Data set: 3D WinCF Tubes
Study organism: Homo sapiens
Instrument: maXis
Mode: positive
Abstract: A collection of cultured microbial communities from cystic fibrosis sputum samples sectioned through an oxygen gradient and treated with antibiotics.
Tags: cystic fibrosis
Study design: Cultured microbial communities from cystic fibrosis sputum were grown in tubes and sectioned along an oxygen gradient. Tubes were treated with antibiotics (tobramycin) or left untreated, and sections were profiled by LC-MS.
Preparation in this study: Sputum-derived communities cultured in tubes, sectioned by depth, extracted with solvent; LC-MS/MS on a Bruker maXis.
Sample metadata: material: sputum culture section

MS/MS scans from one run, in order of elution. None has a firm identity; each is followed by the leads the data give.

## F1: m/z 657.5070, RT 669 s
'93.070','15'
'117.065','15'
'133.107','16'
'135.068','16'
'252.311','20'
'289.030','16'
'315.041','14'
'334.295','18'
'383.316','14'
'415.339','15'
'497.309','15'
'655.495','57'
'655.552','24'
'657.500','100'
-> Tentative composition C39H70NaO6+. This spectrum alone may not be enough to confirm it.

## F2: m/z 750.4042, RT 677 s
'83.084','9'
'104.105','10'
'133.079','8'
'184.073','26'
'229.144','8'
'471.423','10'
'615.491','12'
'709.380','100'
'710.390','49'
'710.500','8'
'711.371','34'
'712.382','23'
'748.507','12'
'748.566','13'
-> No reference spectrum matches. Formula: undetermined. Low-mass fragments fit 104.105 C5H14NO+.

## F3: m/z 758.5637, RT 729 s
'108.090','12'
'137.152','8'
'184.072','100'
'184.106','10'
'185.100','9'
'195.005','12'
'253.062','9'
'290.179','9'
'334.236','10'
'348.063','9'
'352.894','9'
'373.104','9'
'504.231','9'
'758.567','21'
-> A weak lead: PC 34:2, C42H80NO8P, [M+H]+. A better scan would help confirm this.
Peak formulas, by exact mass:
- 758.567 = C42H81NO8P+ precursor
- 334.236 = C20H32NO3+
- 253.062 = C12H14O4P+

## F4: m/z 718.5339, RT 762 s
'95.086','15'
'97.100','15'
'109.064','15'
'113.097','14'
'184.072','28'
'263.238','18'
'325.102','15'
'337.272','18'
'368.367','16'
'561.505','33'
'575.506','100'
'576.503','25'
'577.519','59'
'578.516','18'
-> Tentative composition C39H77NO8P+.
Peak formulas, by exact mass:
- 577.519 = C37H69O4+
- 575.506 = C37H67O4+
- 337.272 = C21H37O3+
- 263.238 = C18H31O+
- 113.097 = C7H13O+
- 109.064 = C7H9O+
- 97.100 = C7H13+
- 95.086 = C7H11+

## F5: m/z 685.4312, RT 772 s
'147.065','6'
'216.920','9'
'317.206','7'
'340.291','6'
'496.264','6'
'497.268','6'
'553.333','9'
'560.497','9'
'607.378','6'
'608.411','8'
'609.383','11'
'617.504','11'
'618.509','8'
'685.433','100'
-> Composition C42H63NaO4P+; not identified further. Another ion of the same compound would help confirm this.
